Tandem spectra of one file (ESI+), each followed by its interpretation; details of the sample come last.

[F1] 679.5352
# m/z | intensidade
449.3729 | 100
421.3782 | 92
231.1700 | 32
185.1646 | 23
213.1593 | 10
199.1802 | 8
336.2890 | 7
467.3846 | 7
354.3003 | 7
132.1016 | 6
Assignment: Low-mass fragments fit 132.1016 C6H14NO2+. Tentative formulas, best first: C36H76N2O7P+, score 0.27. Observed at 13.7 min.

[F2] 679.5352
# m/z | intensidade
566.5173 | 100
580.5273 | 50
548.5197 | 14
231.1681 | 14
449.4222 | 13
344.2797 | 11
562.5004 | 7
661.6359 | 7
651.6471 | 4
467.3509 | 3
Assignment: Reads as inorganic or metal-containing ion. Estimated probability 0.65. Observed at 13.7 min.

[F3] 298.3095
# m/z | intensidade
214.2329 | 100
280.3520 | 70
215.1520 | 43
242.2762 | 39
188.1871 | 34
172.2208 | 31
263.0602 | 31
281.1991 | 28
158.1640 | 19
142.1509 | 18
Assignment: Ion formula C19H40NO+; adduct and structure open. Observed at 13.7 min.

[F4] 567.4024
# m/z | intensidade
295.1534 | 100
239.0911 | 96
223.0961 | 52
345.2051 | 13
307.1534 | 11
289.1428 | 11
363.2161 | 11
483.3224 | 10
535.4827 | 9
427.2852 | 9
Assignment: [M+H]+ of C36H54O5; a weak lead is Furoadhyperforin B, CCC(C)C(=O)C12C(=O)C3=C(OC(C(C)(C)O)C3)C(CC=C(C)C)(CC(CC=C(C)C)C1(C)CCC=C(C)C)C2=O or something close to it. Estimated probability 0.52. Observed at 13.8 min.
Peak assignments: m/z 223.0961 C12H15O4+; m/z 239.0911 C12H15O5+; m/z 289.1428 C17H21O4+; m/z 295.1534 C16H23O5+; m/z 307.1534 C17H23O5+; m/z 345.2051 C21H29O4+; m/z 363.2161 C21H31O5+; m/z 427.2852 C27H39O4+ loss of C9H16O; m/z 483.3224 C34H43O2+ loss of C2H12O3

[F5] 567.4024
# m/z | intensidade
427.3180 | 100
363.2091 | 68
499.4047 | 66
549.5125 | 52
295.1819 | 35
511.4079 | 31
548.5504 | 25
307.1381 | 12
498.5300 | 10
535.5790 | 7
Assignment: Tentative composition C36H55O5+. Some main peaks are unassigned, so the spectrum may be mixed. Observed at 13.8 min.

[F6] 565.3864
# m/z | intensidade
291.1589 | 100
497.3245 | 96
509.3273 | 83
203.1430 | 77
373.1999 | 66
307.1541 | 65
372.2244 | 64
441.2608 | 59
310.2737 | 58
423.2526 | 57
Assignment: Losses from the precursor: C5H8 to 497.3245. Observed at 13.8 min.

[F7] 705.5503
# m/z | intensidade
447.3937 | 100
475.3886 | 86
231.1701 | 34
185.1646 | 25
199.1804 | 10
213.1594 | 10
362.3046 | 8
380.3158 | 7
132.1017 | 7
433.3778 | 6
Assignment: Low-mass fragments fit 132.1017 C6H14NO2+. Tentative formulas, best first: C38H78N2O7P+, score 0.18; C40H73N4O6+, score 0.16. Observed at 13.8 min.

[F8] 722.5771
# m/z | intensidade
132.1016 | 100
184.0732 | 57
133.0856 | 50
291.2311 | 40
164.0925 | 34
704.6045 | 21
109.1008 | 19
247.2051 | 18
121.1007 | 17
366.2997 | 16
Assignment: Low-mass fragments fit 164.0925 C7H10N5+, 133.0856 C6H13O3+, 132.1016 C6H14NO2+, 121.1007 C9H13+, 109.1008 C8H13+. Observed at 13.8 min.

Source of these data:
Source given for the study: soil microbial community
Acquired on: LTQ Orbitrap Velos Pro
Study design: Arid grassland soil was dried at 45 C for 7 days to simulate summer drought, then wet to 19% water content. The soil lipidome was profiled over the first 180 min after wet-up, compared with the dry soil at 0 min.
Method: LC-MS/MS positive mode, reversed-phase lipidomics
Material: arid grassland soil
Treatment: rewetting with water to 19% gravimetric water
Time: 20 min after wet-up
Title: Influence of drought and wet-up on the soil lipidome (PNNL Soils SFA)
